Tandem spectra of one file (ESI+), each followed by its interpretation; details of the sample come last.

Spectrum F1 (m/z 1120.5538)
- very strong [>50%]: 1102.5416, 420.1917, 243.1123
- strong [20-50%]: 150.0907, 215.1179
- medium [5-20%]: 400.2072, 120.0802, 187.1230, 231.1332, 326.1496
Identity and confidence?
Losses from the precursor: H2O to 1102.5416. By mass alone: 120.0802 C8H10N+. Retention time: 8.4 min.

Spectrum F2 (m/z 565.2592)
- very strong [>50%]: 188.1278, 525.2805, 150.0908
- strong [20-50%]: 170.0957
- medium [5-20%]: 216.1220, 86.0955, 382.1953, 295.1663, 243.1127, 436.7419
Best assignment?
By mass alone: 170.0957 C12H12N+, 86.0955 C5H12N+. Often a marker: 86.0955 (leucine or isoleucine immonium); isomers are possible. Retention time: 8.4 min.

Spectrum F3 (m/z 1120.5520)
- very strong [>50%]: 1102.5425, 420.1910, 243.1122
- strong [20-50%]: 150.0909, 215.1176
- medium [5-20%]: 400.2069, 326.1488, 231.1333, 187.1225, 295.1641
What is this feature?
Losses from the precursor: H2O to 1102.5425. Retention time: 8.4 min.

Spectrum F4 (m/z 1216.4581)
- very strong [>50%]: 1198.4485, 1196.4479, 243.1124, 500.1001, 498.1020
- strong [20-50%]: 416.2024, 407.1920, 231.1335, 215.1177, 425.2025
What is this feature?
Losses from the precursor: H2O to 1198.4485, HF to 1196.4479. Retention time: 8.5 min.

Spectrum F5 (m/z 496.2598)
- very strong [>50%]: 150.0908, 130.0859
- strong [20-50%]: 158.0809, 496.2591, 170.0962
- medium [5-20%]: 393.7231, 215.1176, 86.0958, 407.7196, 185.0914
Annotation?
By mass alone: 170.0962 C12H12N+, 158.0809 C7H12NO3+, 86.0958 C5H12N+. Retention time: 8.5 min.

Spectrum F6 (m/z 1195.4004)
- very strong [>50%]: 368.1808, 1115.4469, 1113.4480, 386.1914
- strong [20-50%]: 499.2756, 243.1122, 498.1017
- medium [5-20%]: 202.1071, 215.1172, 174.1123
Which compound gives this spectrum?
Losses from the precursor: SO3 to 1115.4469. By mass alone: 174.1123 C8H16NO3+. Retention time: 8.5 min.

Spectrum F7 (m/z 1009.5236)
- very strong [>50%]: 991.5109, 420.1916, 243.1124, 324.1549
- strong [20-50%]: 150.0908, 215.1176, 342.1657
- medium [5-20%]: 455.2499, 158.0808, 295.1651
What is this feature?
Losses from the precursor: H2O to 991.5109. By mass alone: 158.0808 C7H12NO3+. Retention time: 8.5 min.

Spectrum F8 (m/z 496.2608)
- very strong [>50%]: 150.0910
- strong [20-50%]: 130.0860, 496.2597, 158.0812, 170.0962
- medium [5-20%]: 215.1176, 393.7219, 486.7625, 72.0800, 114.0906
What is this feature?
By mass alone: 170.0962 C12H12N+, 158.0812 C7H12NO3+, 130.0860 C6H12NO2+, 72.0800 C4H10N+. Retention time: 8.5 min.

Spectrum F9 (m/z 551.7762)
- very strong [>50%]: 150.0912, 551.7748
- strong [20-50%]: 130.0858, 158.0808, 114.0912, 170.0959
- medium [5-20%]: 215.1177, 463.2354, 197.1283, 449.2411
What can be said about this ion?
By mass alone: 170.0959 C12H12N+, 150.0912 C9H12NO+, 114.0912 C6H12NO+. Retention time: 8.6 min.

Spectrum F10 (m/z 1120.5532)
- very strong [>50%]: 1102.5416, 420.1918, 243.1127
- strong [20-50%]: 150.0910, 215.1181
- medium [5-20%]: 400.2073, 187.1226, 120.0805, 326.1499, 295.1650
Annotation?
Losses from the precursor: H2O to 1102.5416. By mass alone: 150.0910 C9H12NO+, 120.0805 C8H10N+. Retention time: 8.6 min.

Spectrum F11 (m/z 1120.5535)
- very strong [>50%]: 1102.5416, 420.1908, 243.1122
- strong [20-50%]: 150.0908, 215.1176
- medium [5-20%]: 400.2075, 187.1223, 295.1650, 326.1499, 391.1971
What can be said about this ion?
Losses from the precursor: H2O to 1102.5416. Retention time: 8.6 min.

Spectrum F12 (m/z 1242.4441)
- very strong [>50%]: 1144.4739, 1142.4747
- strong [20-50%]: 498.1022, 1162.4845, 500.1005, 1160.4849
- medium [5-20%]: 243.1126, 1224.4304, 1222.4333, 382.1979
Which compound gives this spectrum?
Losses from the precursor: H2O to 1224.4304, HF to 1222.4333. Retention time: 8.7 min.

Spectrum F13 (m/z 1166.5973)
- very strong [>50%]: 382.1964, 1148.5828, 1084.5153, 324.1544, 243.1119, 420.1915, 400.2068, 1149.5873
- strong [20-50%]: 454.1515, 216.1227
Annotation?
Losses from the precursor: H2O to 1148.5828. Retention time: 8.7 min.

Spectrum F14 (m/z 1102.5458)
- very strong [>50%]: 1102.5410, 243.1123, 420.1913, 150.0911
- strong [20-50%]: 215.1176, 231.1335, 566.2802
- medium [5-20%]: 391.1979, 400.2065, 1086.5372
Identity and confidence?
By mass alone: 150.0911 C9H12NO+. Retention time: 8.7 min.

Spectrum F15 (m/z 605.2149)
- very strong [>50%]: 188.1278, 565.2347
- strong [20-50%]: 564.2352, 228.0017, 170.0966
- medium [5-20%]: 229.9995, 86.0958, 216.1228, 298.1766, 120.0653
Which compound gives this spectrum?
By mass alone: 170.0966 C12H12N+, 120.0653 C4H10NO3+, 86.0958 C5H12N+. Often a marker: 86.0958 (leucine or isoleucine immonium); isomers are possible. Retention time: 8.8 min.

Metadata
Species: Dichothrix
Acquired on: impact II
Preparation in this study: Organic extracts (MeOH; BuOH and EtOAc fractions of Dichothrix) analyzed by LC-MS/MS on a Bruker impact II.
Extract: butanol
Data set: Sea Urchin Feeding studies
Accession: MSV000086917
